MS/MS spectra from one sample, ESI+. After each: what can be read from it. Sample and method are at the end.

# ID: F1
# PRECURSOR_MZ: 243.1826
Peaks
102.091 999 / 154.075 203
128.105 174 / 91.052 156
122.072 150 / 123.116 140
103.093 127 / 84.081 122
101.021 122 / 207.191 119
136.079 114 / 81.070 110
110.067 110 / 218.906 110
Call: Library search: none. Formula: undetermined. Small ions: 84.081 C5H10N+. RT = 136 s

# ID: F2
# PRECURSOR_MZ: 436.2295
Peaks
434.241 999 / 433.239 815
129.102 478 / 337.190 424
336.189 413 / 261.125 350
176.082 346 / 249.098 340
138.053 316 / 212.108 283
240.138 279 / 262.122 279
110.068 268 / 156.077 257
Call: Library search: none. Formula: undetermined. RT = 140 s

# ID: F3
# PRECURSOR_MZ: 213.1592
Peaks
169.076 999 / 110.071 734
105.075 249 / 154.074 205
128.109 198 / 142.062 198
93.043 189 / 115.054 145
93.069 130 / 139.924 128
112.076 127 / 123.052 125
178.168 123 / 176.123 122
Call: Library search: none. Formula: undetermined. RT = 166 s

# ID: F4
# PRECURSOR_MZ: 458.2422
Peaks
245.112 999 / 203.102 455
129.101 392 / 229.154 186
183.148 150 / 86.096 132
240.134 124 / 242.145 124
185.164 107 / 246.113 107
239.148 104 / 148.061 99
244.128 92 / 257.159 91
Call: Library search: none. Formula: undetermined. Small ions: 86.096 C5H12N+. RT = 165 s

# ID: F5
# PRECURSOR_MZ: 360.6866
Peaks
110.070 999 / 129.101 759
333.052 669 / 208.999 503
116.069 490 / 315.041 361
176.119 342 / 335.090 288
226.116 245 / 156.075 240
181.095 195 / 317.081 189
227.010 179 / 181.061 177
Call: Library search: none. Formula: undetermined. Small ions: 116.069 C5H10NO2+. RT = 133 s

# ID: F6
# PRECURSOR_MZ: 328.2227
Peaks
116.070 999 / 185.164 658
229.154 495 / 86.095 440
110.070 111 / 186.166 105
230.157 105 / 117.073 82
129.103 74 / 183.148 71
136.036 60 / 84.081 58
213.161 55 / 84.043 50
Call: Ion C16H30N3O4+, likely [M+H]+ of C16H29N3O4; structure open. RT = 161 s.
Chance of each structure for C16H29N3O4 [M+H]+: Val-Leu-Pro, CC(C)CC(NC(=O)C(N)C(C)C)C(=O)N1CCCC1C(=O)O, p=0.25; Val-Ile-Pro, CCC(C)C(NC(=O)C(N)C(C)C)C(=O)N1CCCC1C(=O)O, p=0.10; other, p=0.65
Annotated peaks: 229.154 = C11H21N2O3+; 213.161 = C11H21N2O2+; 185.164 = C10H21N2O+; 183.148 = C10H19N2O+; 129.103 = C6H13N2O+; 116.070 = C5H10NO2+; 110.070 = C5H8N3+; 86.095 = C5H12N+; 84.081 = C5H10N+; 84.043 = C4H6NO+

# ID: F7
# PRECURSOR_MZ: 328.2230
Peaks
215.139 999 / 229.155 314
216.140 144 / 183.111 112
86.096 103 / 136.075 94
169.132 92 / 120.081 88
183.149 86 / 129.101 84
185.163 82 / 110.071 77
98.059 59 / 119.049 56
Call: [M+H]+ of C16H29N3O4; a weak lead is CCC(C)C(NC(=O)C1CCCN1C(=O)C(N)C(C)C)C(=O)O or something close to it. RT = 183 s.
Chance of each structure for C16H29N3O4 [M+H]+: Ile-Pro-Val, CCC(C)C(N)C(=O)N1CCCC1C(=O)NC(C(=O)O)C(C)C, p=0.28; Leu-Pro-Val, CC(C)CC(N)C(=O)N1CCCC1C(=O)NC(C(=O)O)C(C)C, p=0.14; Diprotin B, CC(C)CC(NC(=O)C1CCCN1C(=O)C(N)C(C)C)C(=O)O, p=0.08; CCC(C)C(NC(=O)C1CCCN1C(=O)C(N)C(C)C)C(=O)O, p=0.06; other, p=0.44
Annotated peaks: 229.155 = C11H21N2O3+; 215.139 = C10H19N2O3+; 185.163 = C10H21N2O+; 183.149 = C10H19N2O+; 183.111 = C9H15N2O2+; 169.132 = C9H17N2O+; 136.075 = C8H10NO+; 129.101 = C6H13N2O+; 120.081 = C8H10N+; 119.049 = C8H7O+; 110.071 = C5H8N3+; 98.059 = C5H8NO+; 86.096 = C5H12N+

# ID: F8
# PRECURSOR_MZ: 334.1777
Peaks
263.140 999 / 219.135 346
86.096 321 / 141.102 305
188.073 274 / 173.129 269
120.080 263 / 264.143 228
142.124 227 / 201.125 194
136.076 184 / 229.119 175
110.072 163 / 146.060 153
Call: [M+H]+ of C17H23N3O4; a weak lead is Ala-Pro-Phe, CC(N)C(=O)N1CCCC1C(=O)NC(Cc1ccccc1)C(=O)O or something close to it. RT = 179 s.
Chance of each structure for C17H23N3O4 [M+H]+: Ala-Pro-Phe, CC(N)C(=O)N1CCCC1C(=O)NC(Cc1ccccc1)C(=O)O, p=0.62; other, p=0.38
Annotated peaks: 263.140 = C14H19N2O3+; 229.119 = C10H17N2O4+; 219.135 = C9H19N2O4+; 188.073 = C11H10NO2+; 173.129 = C8H17N2O2+; 146.060 = C9H8NO+; 142.124 = C8H16NO+; 141.102 = C7H13N2O+; 136.076 = C8H10NO+; 120.080 = C8H10N+; 110.072 = C5H8N3+; 86.096 = C5H12N+

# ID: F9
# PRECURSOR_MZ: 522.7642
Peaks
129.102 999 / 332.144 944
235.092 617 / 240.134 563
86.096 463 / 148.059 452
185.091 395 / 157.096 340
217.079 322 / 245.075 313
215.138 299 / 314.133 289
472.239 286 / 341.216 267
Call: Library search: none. Formula: undetermined. Small ions: 86.096 C5H12N+. Commonly read as 86.096 (leucine or isoleucine immonium), though other structures fit. RT = 169 s

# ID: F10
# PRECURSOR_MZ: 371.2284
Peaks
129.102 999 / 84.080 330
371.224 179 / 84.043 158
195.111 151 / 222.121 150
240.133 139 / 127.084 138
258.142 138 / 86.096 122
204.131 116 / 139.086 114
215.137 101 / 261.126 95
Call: Best ion formula, uncertain: C17H31N4O5+. The call may need more than this one scan. RT = 139 s.
Annotated peaks: 261.126 = C14H17N2O3+; 258.142 = C11H20N3O4+; 240.133 = C11H18N3O3+; 215.137 = C10H19N2O3+; 139.086 = C7H11N2O+; 129.102 = C6H13N2O+; 86.096 = C5H12N+; 84.080 = C5H10N+

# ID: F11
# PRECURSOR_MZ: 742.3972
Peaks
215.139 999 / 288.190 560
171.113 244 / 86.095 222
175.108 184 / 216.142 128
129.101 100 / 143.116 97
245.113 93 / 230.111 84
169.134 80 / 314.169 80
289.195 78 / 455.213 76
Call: Ion C33H56N7O12+, likely [M+H]+ of C33H55N7O12; structure open. A better scan would help confirm this. RT = 173 s.
Chance of each structure for C33H55N7O12 [M+H]+: CCC(C)C(NC(=O)C(CCC(=O)O)NC(=O)CNC(=O)C1CCCN1C(=O)C(N)C(C)C)C(=O)NC(C(=O)NC(CCC(=O)O)C(=O)O)C(C)C, p=0.49; CC(C)CC(NC(=O)C(CCC(=O)O)NC(=O)CNC(=O)C1CCCN1C(=O)C(N)C(C)C)C(=O)NC(C(=O)NC(CCC(=O)O)C(=O)O)C(C)C (in silico), p=0.03; other, p=0.48
Annotated peaks: 215.139 = C10H19N2O3+; 175.108 = C7H15N2O3+; 171.113 = C8H15N2O2+; 169.134 = C9H17N2O+; 129.101 = C6H13N2O+; 86.095 = C5H12N+

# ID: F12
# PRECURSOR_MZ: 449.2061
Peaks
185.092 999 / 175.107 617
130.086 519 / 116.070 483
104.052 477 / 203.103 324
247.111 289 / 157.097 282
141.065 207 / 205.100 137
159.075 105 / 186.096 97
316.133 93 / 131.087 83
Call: [M+H]+ of C18H32N4O7S; a weak lead is CSCCC(NC(=O)C(NC(=O)C(N)C(C)O)C(C)O)C(=O)N1CCCC1C(=O)O or something close to it. RT = 143 s.
Chance of each structure for C18H32N4O7S [M+H]+: CSCCC(NC(=O)C(NC(=O)C(N)C(C)O)C(C)O)C(=O)N1CCCC1C(=O)O, p=0.59; other, p=0.41
Annotated peaks: 316.133 = C13H22N3O4S+; 247.111 = C10H19N2O3S+; 203.103 = C8H15N2O4+; 185.092 = C8H13N2O3+; 175.107 = C7H15N2O3+; 159.075 = C6H11N2O3+; 157.097 = C7H13N2O2+; 141.065 = C6H9N2O2+; 130.086 = C6H12NO2+; 116.070 = C5H10NO2+; 104.052 = C4H10NS+

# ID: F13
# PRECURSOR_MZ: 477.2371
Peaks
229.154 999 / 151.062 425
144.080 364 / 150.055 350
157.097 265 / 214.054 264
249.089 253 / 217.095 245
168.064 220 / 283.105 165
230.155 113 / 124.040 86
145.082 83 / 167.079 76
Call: Ion C20H37N4O7S+, likely [M+H]+ of C20H36N4O7S; structure open. Class: Polypeptides. A better scan would help confirm this. RT = 131 s.
Chance of each structure for C20H36N4O7S [M+H]+: CCC(C)C(NC(=O)C1CCCN1C(=O)C(CCS(C)=O)NC(=O)C(N)C(C)O)C(=O)O (in silico), p=0.07; CC(C)CC(NC(=O)C1CCCN1C(=O)C(CCS(C)=O)NC(=O)C(N)C(C)O)C(=O)O (in silico), p=0.03; other, p=0.90
Annotated peaks: 229.154 = C11H21N2O3+; 214.054 = C9H12NO3S+; 157.097 = C7H13N2O2+; 151.062 = C6H7N4O+; 150.055 = C8H8NO2+; 144.080 = C10H10N+; 124.040 = C6H6NO2+

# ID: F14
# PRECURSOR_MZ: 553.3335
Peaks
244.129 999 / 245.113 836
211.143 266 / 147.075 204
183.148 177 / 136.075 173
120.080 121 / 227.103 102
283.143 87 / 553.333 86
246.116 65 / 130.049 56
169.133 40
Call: [M+H]+ of C26H44N6O7; a weak lead is CC(C)CC(N)C(=O)N1CCCC1C(=O)NC(C(=O)N1CCCC1C(=O)NC(CCC(N)=O)C(=O)O)C(C)C or something close to it. RT = 186 s.
Chance of each structure for C26H44N6O7 [M+H]+: CC(C)CC(N)C(=O)N1CCCC1C(=O)NC(C(=O)N1CCCC1C(=O)NC(CCC(N)=O)C(=O)O)C(C)C, p=0.58; CCC(C)C(N)C(=O)N1CCCC1C(=O)NC(C(=O)N1CCCC1C(=O)NC(CCC(N)=O)C(=O)O)C(C)C (in silico), p=0.05; other, p=0.37
Annotated peaks: 553.333 = C26H45N6O7+ (precursor); 244.129 = C10H18N3O4+; 211.143 = C11H19N2O2+; 169.133 = C9H17N2O+; 147.075 = C5H11N2O3+; 136.075 = C8H10NO+; 130.049 = C5H8NO3+; 120.080 = C8H10N+

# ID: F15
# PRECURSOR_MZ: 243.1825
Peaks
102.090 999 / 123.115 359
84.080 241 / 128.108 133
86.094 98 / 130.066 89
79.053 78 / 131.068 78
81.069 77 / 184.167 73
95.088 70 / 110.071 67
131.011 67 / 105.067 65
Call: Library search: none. Ranked ion formulas (unconfirmed): C11H23N4O2+ (81% of fragment height). Small ions: 84.080 C5H10N+. Commonly read as 84.080 (lysine or pipecolate immonium), though other structures fit. RT = 156 s

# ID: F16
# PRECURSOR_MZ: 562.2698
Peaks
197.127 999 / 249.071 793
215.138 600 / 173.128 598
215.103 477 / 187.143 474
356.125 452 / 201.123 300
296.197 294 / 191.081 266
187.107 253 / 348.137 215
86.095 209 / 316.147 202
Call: Ion C23H40N5O11+, likely [M+H]+ of C23H39N5O11; structure open. A better scan would help confirm this. RT = 166 s.
Annotated peaks: 215.138 = C10H19N2O3+; 215.103 = C9H15N2O4+; 201.123 = C9H17N2O3+; 191.081 = C10H11N2O2+; 187.143 = C9H19N2O2+; 187.107 = C8H15N2O3+; 173.128 = C8H17N2O2+; 86.095 = C5H12N+

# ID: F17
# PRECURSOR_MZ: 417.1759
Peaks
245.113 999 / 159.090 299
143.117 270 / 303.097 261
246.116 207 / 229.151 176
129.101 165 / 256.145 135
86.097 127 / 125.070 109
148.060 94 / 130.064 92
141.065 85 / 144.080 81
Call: [M+H]+ of C20H24N4O6; a weak lead is O=C(O)CC(NC(=O)C(Cc1c[nH]c2ccccc12)NC(=O)C1CCCN1)C(=O)O or something close to it. A better scan would help confirm this. RT = 145 s.
Chance of each structure for C20H24N4O6 [M+H]+: O=C(O)CC(NC(=O)C(Cc1c[nH]c2ccccc12)NC(=O)C1CCCN1)C(=O)O, p=0.66; other, p=0.34
Annotated peaks: 303.097 = C15H15N2O5+; 256.145 = C15H18N3O+; 245.113 = C10H17N2O5+; 159.090 = C10H11N2+; 148.060 = C5H10NO4+; 144.080 = C10H10N+; 143.117 = C7H15N2O+; 141.065 = C6H9N2O2+; 130.064 = C9H8N+; 129.101 = C6H13N2O+; 125.070 = C6H9N2O+; 86.097 = C5H12N+

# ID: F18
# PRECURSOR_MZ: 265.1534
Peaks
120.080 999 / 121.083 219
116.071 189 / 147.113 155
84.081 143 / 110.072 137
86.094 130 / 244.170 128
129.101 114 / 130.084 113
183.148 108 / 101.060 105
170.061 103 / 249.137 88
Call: Ion C14H21N2O3+, likely [M+H]+ of C14H20N2O3; structure open. A better scan would help confirm this. RT = 150 s.
Chance of each structure for C14H20N2O3 [M+H]+: 2-(4-aminopentanoylamino)-3-phenylpropanoic acid, CC(N)CCC(=O)NC(Cc1ccccc1)C(=O)O, p=0.05; Phenamide, CC(C)(N)CC(=O)NC(Cc1ccccc1)C(=O)O, p=0.05; 2-(3-aminopentanoylamino)-3-phenylpropanoic acid, CCC(N)CC(=O)NC(Cc1ccccc1)C(=O)O, p=0.04; Valylphenylalanine, CC(C)C(N)C(=O)NC(Cc1ccccc1)C(=O)O, p=0.03; 2-(5-aminopentanoylamino)-3-phenylpropanoic acid, NCCCCC(=O)NC(Cc1ccccc1)C(=O)O, p=0.03; other, p=0.80
Annotated peaks: 183.148 = C10H19N2O+; 170.061 = C11H8NO+; 147.113 = C6H15N2O2+; 129.101 = C6H13N2O+; 120.080 = C8H10N+; 116.071 = C5H10NO2+; 101.060 = C5H9O2+; 84.081 = C5H10N+

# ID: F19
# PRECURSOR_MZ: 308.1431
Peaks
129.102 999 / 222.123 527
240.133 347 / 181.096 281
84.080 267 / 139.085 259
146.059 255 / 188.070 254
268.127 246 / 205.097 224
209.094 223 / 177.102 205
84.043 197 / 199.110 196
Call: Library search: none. Formula: undetermined. Small ions: 84.080 C5H10N+. Commonly read as 84.080 (lysine or pipecolate immonium), though other structures fit. RT = 139 s

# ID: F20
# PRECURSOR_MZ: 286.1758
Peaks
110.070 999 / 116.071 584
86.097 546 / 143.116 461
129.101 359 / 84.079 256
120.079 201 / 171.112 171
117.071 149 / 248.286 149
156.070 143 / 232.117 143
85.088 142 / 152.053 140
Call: Ion C13H24N3O4+, likely [M+H]+ of C13H23N3O4; structure open. A better scan would help confirm this. RT = 156 s.
Chance of each structure for C13H23N3O4 [M+H]+: Gly-Leu-Pro, CC(C)CC(NC(=O)CN)C(=O)N1CCCC1C(=O)O, p=0.10; CC(C)CC(N)C(=O)NCC(=O)N1CCCC1C(=O)O, p=0.08; Gly-Ile-Pro, CCC(C)C(NC(=O)CN)C(=O)N1CCCC1C(=O)O, p=0.08; Val-Ala-Pro, CC(NC(=O)C(N)C(C)C)C(=O)N1CCCC1C(=O)O, p=0.06; Ala-Val-Pro, CC(N)C(=O)NC(C(=O)N1CCCC1C(=O)O)C(C)C, p=0.05; other, p=0.63
Annotated peaks: 171.112 = C8H15N2O2+; 143.116 = C7H15N2O+; 129.101 = C6H13N2O+; 117.071 = C9H9+; 116.071 = C5H10NO2+; 110.070 = C5H8N3+; 86.097 = C5H12N+; 84.079 = C5H10N+

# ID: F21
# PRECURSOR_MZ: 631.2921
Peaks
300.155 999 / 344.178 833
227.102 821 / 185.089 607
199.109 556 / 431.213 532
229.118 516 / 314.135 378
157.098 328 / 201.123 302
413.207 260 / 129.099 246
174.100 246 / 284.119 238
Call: Ion C26H43N6O12+, likely [M+H]+ of C26H42N6O12; structure open. A better scan would help confirm this. RT = 147 s.
Annotated peaks: 314.135 = C13H20N3O6+; 201.123 = C9H17N2O3+; 199.109 = C9H15N2O3+; 157.098 = C7H13N2O2+

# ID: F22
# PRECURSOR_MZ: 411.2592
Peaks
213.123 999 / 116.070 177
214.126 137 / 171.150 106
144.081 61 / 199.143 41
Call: Likely CC(C)C(N)C(=O)NC(C(=O)N1CCCC1C(=O)N1CCCC1C(=O)O)C(C)C or a close isomer (C20H34N4O5, [M+H]+). RT = 125 s.
Chance of each structure for C20H34N4O5 [M+H]+: CC(C)C(N)C(=O)NC(C(=O)N1CCCC1C(=O)N1CCCC1C(=O)O)C(C)C, p=0.76; other, p=0.24
Annotated peaks: 213.123 = C10H17N2O3+; 199.143 = C10H19N2O2+; 171.150 = C9H19N2O+; 144.081 = C10H10N+; 116.070 = C5H10NO2+

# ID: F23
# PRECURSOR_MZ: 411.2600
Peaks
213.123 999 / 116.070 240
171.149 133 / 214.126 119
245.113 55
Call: Likely CC(C)C(N)C(=O)NC(C(=O)N1CCCC1C(=O)N1CCCC1C(=O)O)C(C)C or a close isomer (C20H34N4O5, [M+H]+). Class: Polypeptides. RT = 159 s.
Chance of each structure for C20H34N4O5 [M+H]+: CC(C)C(N)C(=O)NC(C(=O)N1CCCC1C(=O)N1CCCC1C(=O)O)C(C)C, p=0.78; other, p=0.22
Annotated peaks: 245.113 = C10H17N2O5+; 213.123 = C10H17N2O3+; 171.149 = C9H19N2O+; 116.070 = C5H10NO2+

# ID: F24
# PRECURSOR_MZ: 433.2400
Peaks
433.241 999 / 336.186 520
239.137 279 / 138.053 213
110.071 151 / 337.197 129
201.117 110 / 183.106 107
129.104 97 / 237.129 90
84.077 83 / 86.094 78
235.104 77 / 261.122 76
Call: Ion C20H34N4NaO5+, likely [M+Na]+ of C20H34N4O5; structure open. A better scan would help confirm this. RT = 139 s.
Chance of each structure for C20H34N4O5 [M+Na]+: CC(C)C(N)C(=O)NC(C(=O)N1CCCC1C(=O)N1CCCC1C(=O)O)C(C)C, p=0.34; other, p=0.66
Annotated peaks: 433.241 = C20H34N4NaO5+ (precursor); 336.186 = C15H27N3NaO4+; 237.129 = C17H17O+; 138.053 = C5H9NNaO2+; 129.104 = C6H13N2O+; 110.071 = C5H8N3+

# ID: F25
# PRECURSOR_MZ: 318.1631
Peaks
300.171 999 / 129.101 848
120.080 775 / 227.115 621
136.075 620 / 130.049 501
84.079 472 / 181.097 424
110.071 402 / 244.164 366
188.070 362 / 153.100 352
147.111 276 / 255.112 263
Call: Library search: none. Formula: undetermined. Precursor loses C2H2O3 to 244.164. Small ions: 84.079 C5H10N+. Commonly read as 84.079 (lysine or pipecolate immonium), though other structures fit. RT = 165 s

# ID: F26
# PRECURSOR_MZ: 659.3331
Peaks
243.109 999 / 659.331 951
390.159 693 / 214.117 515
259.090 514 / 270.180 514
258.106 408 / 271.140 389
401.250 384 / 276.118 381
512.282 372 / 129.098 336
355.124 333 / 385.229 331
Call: Ion C27H47N8O11+, likely [M+H]+ of C27H46N8O11; structure open. A better scan would help confirm this. RT = 141 s.
Chance of each structure for C27H46N8O11 [M+H]+: CCC(C)C(N)C(=O)NCC(=O)NC(C(=O)NC(CC(N)=O)C(=O)NC(CCC(N)=O)C(=O)NC(CCC(=O)O)C(=O)O)C(C)C (in silico), p=0.13; other, p=0.87

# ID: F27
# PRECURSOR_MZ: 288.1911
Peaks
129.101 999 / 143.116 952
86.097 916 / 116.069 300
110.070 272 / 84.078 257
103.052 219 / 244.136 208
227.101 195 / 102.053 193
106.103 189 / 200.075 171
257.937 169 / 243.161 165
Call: The ion is C13H26N3O4+. A better scan would help confirm this. Some main peaks are unassigned, so the spectrum may be mixed. RT = 144 s

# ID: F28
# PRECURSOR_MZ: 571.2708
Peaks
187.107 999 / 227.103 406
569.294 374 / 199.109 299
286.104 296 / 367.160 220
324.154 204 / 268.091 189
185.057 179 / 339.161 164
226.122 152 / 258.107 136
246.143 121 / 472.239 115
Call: Best ion formula, uncertain: C24H39N6O10+. A better scan would help confirm this. RT = 143 s.
Annotated peaks: 472.239 = C20H34N5O8+; 286.104 = C11H16N3O6+; 246.143 = C10H20N3O4+; 226.122 = C15H16NO+; 199.109 = C9H15N2O3+

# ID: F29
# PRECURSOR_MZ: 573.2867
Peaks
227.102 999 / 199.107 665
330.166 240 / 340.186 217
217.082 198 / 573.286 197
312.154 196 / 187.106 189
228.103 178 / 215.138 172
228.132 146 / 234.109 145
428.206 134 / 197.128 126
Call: Ion C24H41N6O10+, likely [M+H]+ of C24H40N6O10; structure open. RT = 136 s.
Annotated peaks: 573.286 = C24H41N6O10+ (precursor); 234.109 = C8H16N3O5+; 215.138 = C10H19N2O3+; 199.107 = C9H15N2O3+; 197.128 = C10H17N2O2+

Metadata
Source given for the study: environmental samples
Mass spectrometer: maXis
Preparation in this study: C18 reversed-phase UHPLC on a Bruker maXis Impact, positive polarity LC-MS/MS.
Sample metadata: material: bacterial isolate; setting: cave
Title: Cave Bacteria Metabolic Profiling
Keywords: Cave Bacteria
